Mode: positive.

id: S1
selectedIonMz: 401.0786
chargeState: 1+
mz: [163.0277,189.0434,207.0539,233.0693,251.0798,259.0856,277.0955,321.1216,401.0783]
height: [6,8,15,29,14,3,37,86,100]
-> Mass differences fit SO3 to 321.1216. Ranked ion formulas (unconfirmed): C15H23NaO7PS+ (score 0.14, explains 94%). RT = 55 s

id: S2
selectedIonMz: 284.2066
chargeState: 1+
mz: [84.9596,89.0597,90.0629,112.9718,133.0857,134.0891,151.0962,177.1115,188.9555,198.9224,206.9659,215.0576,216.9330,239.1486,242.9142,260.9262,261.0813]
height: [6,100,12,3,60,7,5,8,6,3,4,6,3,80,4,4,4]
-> C12H30NO6+; most likely C12H26O6 as [M+NH4]+. No structure assigned. A better scan would help confirm this. RT = 56 s.
Possible structures for C12H26O6 [M+NH4]+ (probability): 3,6,9,12,15-Pentaoxaheptadecan-1-ol, CCOCCOCCOCCOCCOCCO (0.25); not listed (0.75)
Peak formulas, by exact mass: 89.0597 C4H9O2+; 151.0962 C6H15O4+; 239.1486 C10H23O6+

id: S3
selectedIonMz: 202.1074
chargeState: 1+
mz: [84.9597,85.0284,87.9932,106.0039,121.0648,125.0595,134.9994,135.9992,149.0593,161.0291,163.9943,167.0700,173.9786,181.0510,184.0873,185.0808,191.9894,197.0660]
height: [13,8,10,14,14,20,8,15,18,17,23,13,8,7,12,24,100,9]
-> Composition C9H16NO4+; not identified further. A better scan would help confirm this. Much of the strong signal is not assigned to this ion. RT = 57 s

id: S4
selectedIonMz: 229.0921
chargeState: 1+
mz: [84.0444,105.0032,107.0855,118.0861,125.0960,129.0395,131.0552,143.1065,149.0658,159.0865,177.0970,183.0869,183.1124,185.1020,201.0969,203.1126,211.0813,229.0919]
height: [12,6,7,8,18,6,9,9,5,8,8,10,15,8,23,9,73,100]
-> Mass differences fit H2O to 211.0813, CO to 201.0969, CO2 to 185.1020, CH2O2 to 183.0869. By mass alone: 118.0861 C5H12NO2+, 84.0444 C4H6NO+. RT = 53 s

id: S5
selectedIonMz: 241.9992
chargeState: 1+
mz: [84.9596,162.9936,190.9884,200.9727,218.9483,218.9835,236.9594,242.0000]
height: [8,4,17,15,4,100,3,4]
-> Likely inorganic or metal-containing ion. RT = 59 s

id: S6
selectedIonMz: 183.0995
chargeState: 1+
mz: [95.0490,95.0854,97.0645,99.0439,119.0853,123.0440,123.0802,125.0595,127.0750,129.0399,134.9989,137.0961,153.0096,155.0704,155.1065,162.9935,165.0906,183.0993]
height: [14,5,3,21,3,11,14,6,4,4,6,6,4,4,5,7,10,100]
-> By mass alone: 155.1065 C9H15O2+, 127.0750 C7H11O2+, 125.0595 C7H9O2+, 123.0802 C8H11O+, 123.0440 C7H7O2+, 119.0853 C9H11+, 99.0439 C5H7O2+, 97.0645 C6H9O+, 95.0854 C7H11+, 95.0490 C6H7O+. RT = 58 s

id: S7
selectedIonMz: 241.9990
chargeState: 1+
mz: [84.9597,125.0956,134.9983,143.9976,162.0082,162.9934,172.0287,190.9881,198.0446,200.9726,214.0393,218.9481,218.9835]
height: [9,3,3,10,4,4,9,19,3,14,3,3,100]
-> Likely inorganic or metal-containing ion. RT = 54 s

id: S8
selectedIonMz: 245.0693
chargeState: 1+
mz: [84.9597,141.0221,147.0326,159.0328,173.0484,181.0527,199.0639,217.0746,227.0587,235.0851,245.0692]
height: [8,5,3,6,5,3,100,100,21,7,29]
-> Likely metal adduct ion. RT = 53 s

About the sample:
Source given for the study: Homo sapiens
Instrument: Q Exactive
Material: surface swab
Setting: house
Extract: ethanol
Dataset: Homechem LCMS data
MassIVE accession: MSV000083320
